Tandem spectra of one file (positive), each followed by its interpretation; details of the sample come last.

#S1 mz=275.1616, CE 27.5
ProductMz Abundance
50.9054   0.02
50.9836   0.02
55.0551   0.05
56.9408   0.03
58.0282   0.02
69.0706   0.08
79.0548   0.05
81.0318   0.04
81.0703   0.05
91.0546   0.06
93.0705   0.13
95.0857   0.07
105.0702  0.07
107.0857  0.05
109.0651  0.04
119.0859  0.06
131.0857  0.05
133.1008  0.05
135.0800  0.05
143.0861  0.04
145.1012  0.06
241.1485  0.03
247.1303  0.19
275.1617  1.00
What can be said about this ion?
Ion formula probably C15H24NaO3+. (p = 0.66).

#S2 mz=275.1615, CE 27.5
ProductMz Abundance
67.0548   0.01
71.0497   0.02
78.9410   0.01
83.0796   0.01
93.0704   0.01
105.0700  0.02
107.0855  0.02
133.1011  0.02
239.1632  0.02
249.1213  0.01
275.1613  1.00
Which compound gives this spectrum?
Assigned ions: 133.1011 C10H13+, 107.0855 C8H11+, 105.0700 C8H9+, 93.0704 C7H9+, 71.0497 C4H7O+, 67.0548 C5H7+. Ion formula probably C15H24NaO3+. (p = 0.74).

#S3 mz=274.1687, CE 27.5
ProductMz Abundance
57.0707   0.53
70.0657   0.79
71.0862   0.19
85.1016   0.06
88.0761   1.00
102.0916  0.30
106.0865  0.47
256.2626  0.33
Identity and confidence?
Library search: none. No confident formula. Fragments with one fitting formula: 102.0916 C5H12NO+, 88.0761 C4H10NO+, 85.1016 C6H13+, 70.0657 C4H8N+.

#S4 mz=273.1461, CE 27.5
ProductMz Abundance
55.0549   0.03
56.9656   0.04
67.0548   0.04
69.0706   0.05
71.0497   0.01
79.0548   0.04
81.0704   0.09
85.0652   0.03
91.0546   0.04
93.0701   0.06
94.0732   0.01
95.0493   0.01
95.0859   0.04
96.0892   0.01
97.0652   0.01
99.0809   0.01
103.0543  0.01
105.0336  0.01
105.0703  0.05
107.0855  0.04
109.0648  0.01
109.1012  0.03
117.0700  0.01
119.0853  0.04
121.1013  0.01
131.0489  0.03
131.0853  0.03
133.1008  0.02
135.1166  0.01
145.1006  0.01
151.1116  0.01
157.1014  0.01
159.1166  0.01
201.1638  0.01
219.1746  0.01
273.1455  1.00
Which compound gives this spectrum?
Likely formula C15H22O3 ([M+Na]+, ion C15H22NaO3+). (p = 0.85).

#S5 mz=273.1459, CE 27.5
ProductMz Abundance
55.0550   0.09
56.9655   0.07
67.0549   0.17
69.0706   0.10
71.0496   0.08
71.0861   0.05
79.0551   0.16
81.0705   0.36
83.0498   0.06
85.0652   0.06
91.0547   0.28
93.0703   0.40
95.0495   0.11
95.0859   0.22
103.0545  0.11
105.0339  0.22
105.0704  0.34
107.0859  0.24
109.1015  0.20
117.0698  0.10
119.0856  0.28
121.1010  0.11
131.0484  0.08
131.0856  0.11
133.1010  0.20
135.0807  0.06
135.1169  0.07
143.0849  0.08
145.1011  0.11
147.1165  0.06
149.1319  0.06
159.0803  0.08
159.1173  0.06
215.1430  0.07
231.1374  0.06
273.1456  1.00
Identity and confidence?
Likely formula C15H22O3 ([M+Na]+, ion C15H22NaO3+). (p = 0.85).

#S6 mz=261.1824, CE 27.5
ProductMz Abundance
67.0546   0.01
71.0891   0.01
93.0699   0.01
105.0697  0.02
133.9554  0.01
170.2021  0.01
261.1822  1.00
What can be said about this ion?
Likely formula C15H26O2 ([M+Na]+, ion C15H26NaO2+). (p = 0.74).
Structure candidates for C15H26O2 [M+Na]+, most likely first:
  (1,7,7-trimethyl-2-bicyclo[2.2.1]heptanyl) pentanoate, CCCCC(=O)OC1CC2CCC1(C)C2(C)C 0.44
  Bisabolol oxide A, CC1=CCC(C2(C)CCC(O)C(C)(C)O2)CC1 0.05
  not listed 0.51

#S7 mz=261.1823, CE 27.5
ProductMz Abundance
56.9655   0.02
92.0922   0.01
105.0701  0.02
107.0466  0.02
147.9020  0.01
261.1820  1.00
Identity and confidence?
Ion formula probably C15H26NaO2+.

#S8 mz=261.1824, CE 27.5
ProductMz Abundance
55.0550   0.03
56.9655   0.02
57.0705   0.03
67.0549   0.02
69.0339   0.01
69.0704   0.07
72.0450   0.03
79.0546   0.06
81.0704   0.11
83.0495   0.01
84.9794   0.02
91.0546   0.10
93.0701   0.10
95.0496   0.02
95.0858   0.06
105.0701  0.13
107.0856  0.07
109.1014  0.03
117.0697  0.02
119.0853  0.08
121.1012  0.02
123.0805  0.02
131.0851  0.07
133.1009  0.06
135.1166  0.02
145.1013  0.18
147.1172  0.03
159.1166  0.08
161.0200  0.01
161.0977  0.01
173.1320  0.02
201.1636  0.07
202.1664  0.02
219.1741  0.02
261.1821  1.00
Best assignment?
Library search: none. No confident formula. Fragments with one fitting formula: 107.0856 C8H11+, 93.0701 C7H9+, 81.0704 C6H9+, 79.0546 C6H7+, 69.0704 C5H9+.

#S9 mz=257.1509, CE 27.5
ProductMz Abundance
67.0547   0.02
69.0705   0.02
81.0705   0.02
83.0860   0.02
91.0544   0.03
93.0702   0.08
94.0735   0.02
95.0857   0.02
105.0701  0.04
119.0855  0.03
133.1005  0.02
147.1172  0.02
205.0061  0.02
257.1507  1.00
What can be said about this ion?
Likely formula C15H22O2 ([M+Na]+, ion C15H22NaO2+). (p = 0.74).

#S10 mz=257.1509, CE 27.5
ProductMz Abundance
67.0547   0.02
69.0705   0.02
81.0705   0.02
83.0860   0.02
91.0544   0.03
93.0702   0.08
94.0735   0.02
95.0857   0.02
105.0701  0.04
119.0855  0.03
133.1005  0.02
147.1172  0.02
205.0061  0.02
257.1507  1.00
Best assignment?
Likely formula C15H22O2 ([M+Na]+, ion C15H22NaO2+). (p = 0.74).

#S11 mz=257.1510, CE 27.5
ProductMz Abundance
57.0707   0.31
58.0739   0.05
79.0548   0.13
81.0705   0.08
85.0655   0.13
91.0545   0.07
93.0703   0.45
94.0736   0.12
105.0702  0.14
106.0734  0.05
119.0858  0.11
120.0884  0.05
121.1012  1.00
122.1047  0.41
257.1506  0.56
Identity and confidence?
Ion formula probably C15H22NaO2+. (p = 0.68).
Structure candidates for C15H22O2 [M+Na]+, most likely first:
  3,5-Ditert-butyl-4-hydroxybenzaldehyde, CC(C)(C)c1cc(C=O)cc(C(C)(C)C)c1O 0.35
  3,5-Di-tert-butylsalicylaldehyde, CC(C)(C)c1cc(C=O)c(O)c(C(C)(C)C)c1 0.16
  not listed 0.49

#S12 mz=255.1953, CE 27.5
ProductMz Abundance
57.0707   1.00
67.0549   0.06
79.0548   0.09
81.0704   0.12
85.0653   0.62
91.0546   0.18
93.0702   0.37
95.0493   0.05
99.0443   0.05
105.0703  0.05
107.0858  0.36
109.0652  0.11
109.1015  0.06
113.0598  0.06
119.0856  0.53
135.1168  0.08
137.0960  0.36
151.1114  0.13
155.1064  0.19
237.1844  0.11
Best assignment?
Fragments: 137.0960 C9H13O+, 119.0856 C9H11+, 107.0858 C8H11+, 93.0702 C7H9+, 85.0653 C5H9O+, 57.0707 C4H9+. Likely formula C15H26O3 ([M+H]+, ion C15H27O3+). (p = 0.82).

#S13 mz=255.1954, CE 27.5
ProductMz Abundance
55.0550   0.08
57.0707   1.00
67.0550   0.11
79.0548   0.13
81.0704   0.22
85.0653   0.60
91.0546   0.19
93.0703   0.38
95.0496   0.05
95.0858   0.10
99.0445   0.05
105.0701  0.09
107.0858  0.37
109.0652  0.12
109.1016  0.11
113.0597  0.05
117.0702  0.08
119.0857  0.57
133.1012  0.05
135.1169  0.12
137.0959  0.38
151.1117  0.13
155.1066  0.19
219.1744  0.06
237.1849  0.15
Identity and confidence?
Likely formula C15H26O3 ([M+H]+, ion C15H27O3+). (p = 0.82).

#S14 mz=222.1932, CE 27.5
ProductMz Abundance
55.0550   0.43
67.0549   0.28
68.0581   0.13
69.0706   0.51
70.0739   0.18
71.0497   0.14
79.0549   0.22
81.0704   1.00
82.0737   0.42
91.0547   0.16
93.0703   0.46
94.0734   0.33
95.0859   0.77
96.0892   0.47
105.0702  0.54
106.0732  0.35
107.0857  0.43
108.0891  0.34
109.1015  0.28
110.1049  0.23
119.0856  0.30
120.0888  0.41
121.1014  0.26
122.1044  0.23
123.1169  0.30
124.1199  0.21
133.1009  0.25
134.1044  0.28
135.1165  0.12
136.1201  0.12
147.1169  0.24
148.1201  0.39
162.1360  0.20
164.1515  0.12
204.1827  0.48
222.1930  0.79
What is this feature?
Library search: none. No confident formula. Precursor loses H2O to 204.1827.

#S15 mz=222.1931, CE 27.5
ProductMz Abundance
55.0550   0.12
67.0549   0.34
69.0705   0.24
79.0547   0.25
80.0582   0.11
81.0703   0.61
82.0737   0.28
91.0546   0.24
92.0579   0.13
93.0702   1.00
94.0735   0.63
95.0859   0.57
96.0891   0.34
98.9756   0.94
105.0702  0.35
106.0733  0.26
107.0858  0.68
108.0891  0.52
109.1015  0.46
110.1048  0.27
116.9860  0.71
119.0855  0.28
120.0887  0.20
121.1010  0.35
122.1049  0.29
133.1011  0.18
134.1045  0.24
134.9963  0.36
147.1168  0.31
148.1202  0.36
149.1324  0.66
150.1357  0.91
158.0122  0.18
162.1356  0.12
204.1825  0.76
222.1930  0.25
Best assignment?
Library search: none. No confident formula. Precursor loses H2O to 204.1825. Fragments with one fitting formula: 69.0705 C5H9+.

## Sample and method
Organism listed for the study: Illicium henryi
MS platform: Q Exactive
Data set: Reference metabolome of Illicium henryi, several tissues, redundant spectra removed
